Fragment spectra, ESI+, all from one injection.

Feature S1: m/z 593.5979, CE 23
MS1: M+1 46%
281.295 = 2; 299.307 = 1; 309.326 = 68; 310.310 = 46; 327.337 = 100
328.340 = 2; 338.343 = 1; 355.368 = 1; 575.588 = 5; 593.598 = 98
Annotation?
Tentatively CCCCCCCCCCCCCCCCCC(=O)NCCNC(=O)CCCCCCCCCCCCCCCCC or a related isomer (C38H76N2O2, [M+H]+). Likely class: Fatty Acyls. (p = 0.67). Elutes at 8.7 min.
Candidates for C38H76N2O2 [M+H]+, with the chance of each: CCCCCCCCCCCCCCCCCC(=O)NCCNC(=O)CCCCCCCCCCCCCCCCC: 0.67; not listed: 0.33
Annotated peaks: m/z 593.598 precursor; m/z 575.588 C38H75N2O+ loss of H2O; m/z 327.337 C20H43N2O+; m/z 310.310 C20H40NO+; m/z 309.326 C20H41N2+

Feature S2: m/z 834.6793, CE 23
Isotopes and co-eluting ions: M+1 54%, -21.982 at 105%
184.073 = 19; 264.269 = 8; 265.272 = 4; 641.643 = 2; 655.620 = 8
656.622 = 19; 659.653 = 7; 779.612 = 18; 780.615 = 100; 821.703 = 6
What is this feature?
The ion is C48H93NNaO8+. This ion alone may not settle the call. Some main peaks are unassigned, so the spectrum may be mixed. Elutes at 8.7 min.

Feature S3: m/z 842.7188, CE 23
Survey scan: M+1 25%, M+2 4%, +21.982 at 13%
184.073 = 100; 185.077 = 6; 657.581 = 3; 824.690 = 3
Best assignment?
[M+H]+ of SM 44:2;O2, C49H97N2O6P. What was isolated is the M+1 isotope of that ion. (p = 0.93). Elutes at 8.7 min.

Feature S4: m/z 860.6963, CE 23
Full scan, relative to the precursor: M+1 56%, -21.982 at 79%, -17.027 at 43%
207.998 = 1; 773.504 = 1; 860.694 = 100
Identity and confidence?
The ion is C50H95NNaO8+. This ion alone may not settle the call. Elutes at 8.7 min.

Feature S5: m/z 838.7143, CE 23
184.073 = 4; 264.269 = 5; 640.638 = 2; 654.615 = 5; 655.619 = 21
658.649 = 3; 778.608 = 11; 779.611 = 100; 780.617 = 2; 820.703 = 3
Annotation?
The ion is C50H96NO8+. A better scan would help confirm this. Some main peaks are unassigned, so the spectrum may be mixed. The spectrum may be mixed. Elutes at 8.7 min.

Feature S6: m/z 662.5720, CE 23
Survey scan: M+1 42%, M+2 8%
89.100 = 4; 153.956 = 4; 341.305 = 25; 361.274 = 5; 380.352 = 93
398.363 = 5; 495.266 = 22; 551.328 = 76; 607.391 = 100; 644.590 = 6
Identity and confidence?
The ion is C41H76NO5+. Some main peaks are unassigned, so the spectrum may be mixed. Elutes at 8.7 min.

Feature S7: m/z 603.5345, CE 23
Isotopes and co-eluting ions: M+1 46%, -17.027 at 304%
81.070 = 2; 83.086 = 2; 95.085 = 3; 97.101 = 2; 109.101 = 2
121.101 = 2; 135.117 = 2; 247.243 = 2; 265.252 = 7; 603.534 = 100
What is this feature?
Ion formula probably C39H71O4+. (p = 0.85). Elutes at 8.7 min.
Annotated peaks: m/z 603.534 precursor; m/z 265.252 C18H33O+; m/z 247.243 C18H31+; m/z 135.117 C10H15+; m/z 121.101 C9H13+; m/z 109.101 C8H13+; m/z 97.101 C7H13+; m/z 95.085 C7H11+; m/z 83.086 C6H11+; m/z 81.070 C6H9+

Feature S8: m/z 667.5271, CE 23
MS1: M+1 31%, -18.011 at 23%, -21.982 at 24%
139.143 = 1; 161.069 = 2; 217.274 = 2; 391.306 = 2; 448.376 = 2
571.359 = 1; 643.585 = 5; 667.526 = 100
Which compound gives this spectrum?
The ion is C41H72NaO5+. This ion alone may not settle the call. Elutes at 8.8 min.

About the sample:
Organism or sample type: Homo sapiens
Acquired on: Thermo Orbitrap Exploris 240
Time: 48 hours post infection
Material: cultured fibroblast cells
Strain: HFF-hTERT fibroblasts
Treatment: HCMV infection (TB40/E-GFP)
Run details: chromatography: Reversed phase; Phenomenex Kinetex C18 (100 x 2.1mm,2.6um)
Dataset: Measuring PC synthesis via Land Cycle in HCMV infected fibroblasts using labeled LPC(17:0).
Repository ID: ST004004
